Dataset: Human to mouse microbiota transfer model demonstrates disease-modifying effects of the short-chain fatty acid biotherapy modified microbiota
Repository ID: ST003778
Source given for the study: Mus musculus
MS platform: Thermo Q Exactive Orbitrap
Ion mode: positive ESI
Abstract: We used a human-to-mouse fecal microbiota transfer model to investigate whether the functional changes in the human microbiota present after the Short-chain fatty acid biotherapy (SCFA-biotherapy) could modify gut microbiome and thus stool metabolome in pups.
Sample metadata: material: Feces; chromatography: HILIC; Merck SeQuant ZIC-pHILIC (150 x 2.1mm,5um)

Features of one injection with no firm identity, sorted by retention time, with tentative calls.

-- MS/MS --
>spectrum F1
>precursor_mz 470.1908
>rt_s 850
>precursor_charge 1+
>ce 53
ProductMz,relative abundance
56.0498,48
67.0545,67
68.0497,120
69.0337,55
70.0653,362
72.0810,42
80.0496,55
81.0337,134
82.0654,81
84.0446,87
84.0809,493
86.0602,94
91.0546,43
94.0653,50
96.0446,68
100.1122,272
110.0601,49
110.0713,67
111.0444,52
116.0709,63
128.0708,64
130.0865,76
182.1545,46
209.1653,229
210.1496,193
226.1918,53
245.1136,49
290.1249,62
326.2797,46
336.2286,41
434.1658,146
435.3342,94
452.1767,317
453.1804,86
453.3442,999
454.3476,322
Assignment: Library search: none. Formula: undetermined. Low-mass fragments fit 130.0865 C6H12NO2+, 128.0708 C6H10NO2+, 116.0709 C5H10NO2+, 111.0444 C6H7O2+, 110.0713 C5H8N3+, 100.1122 C6H14N+, 96.0446 C5H6NO+, 86.0602 C4H8NO+, 84.0809 C5H10N+, 84.0446 C4H6NO+, 82.0654 C5H8N+, 81.0337 C5H5O+, 80.0496 C5H6N+, 70.0653 C4H8N+, 69.0337 C4H5O+, 68.0497 C4H6N+, 67.0545 C5H7+.

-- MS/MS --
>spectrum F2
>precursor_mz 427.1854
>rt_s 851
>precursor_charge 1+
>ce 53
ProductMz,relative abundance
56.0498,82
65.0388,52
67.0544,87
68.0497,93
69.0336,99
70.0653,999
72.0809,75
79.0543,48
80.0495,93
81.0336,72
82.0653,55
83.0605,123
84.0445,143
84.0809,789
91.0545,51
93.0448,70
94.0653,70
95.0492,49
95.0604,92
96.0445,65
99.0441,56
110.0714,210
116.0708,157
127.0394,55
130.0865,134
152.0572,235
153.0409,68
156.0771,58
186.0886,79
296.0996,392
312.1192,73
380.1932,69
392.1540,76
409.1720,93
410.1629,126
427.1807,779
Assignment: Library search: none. Formula: undetermined. Low-mass fragments fit 156.0771 C6H10N3O2+, 130.0865 C6H12NO2+, 127.0394 C6H7O3+, 116.0708 C5H10NO2+, 110.0714 C5H8N3+, 99.0441 C5H7O2+, 96.0445 C5H6NO+, 95.0604 C5H7N2+, 94.0653 C6H8N+, 93.0448 C5H5N2+, 91.0545 C7H7+, 84.0809 C5H10N+, 84.0445 C4H6NO+, 83.0605 C4H7N2+, 82.0653 C5H8N+, 81.0336 C5H5O+, 80.0495 C5H6N+, 72.0809 C4H10N+, 70.0653 C4H8N+, 69.0336 C4H5O+, 68.0497 C4H6N+, 67.0544 C5H7+, 65.0388 C5H5+, 56.0498 C3H6N+.

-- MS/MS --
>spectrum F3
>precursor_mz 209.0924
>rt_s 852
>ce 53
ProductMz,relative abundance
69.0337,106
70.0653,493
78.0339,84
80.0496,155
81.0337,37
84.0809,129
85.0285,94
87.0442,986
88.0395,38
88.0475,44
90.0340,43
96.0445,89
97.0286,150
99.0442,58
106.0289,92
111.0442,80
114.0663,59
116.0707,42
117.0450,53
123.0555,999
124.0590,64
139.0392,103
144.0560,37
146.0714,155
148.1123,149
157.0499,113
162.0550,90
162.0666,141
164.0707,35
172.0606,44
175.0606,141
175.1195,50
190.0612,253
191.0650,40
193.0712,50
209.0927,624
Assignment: Likely 4-(3-carbamoylpyridin-1-ium-1-yl)butanoic acid, NC(=O)c1ccc[n+](CCCC(=O)O)c1 (C10H13N2O3, [M]+).
Fragment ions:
- 209.0927 = precursor
- 162.0550 = C9H8NO2+ (CH5NO lost)
- 139.0392 = C7H7O3+ (C3H6N2 lost)
- 123.0555 = C6H7N2O+ (C4H6O2 lost)
- 117.0450 = C7H5N2+ (C3H8O3 lost)
- 116.0707 = C5H10NO2+ (C5H3NO lost)
- 111.0442 = C6H7O2+ (C4H6N2O lost)
- 106.0289 = C6H4NO+
- 99.0442 = C5H7O2+
- 97.0286 = C5H5O2+
- 96.0445 = C5H6NO+
- 90.0340 = C6H4N+
- 87.0442 = C4H7O2+ from *CCCC(=O)O
- 85.0285 = C4H5O2+
- 84.0809 = C5H10N+
- 80.0496 = C5H6N+
- 78.0339 = C5H4N+
- 70.0653 = C4H8N+
- 69.0337 = C4H5O+
Ranked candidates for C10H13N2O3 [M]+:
- 4-(3-carbamoylpyridin-1-ium-1-yl)butanoic acid, NC(=O)c1ccc[n+](CCCC(=O)O)c1 (0.79)
- not listed (0.21)
